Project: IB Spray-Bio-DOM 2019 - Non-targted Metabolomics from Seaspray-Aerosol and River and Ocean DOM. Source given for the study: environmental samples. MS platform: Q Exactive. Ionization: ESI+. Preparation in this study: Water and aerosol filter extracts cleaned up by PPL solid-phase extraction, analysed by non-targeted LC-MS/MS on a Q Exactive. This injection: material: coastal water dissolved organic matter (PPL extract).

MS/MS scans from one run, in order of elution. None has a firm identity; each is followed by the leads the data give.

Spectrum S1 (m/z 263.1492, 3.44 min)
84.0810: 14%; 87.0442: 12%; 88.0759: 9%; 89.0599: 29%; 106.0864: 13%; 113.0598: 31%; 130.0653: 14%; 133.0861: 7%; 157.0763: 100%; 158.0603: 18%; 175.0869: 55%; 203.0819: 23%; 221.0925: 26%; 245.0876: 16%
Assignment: By mass alone: 157.0763 C10H9N2+, 130.0653 C9H8N+, 113.0598 C6H9O2+, 106.0864 C4H12NO2+, 89.0599 C4H9O2+, 88.0759 C4H10NO+, 87.0442 C4H7O2+, 84.0810 C5H10N+. Commonly read as 89.0599 (polyethylene glycol unit), though other structures fit.

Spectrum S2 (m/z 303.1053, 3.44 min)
100.0758: 1%; 144.1021: 2%; 172.0429: 1%; 187.0944: 1% (C7H16NaO4+); 195.0916: 1%; 215.0853: 1%; 245.1000: 14% (C9H18NaO6+ (loss of C2H2O2)); 257.0945: 1%; 285.1231: 2%; 303.1060: 100% (C11H20NaO8+ precursor)
Assignment: Ion formula probably C11H20NaO8+. This scan alone may not settle the call.

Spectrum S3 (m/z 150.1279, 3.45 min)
91.0540: 100% (C7H7+ (loss of C3H9N)); 119.0852: 33% (C9H11+ (loss of CH5N)); 150.1274: 11% (C10H16N+ precursor)
Assignment: The ion is C10H16N+.
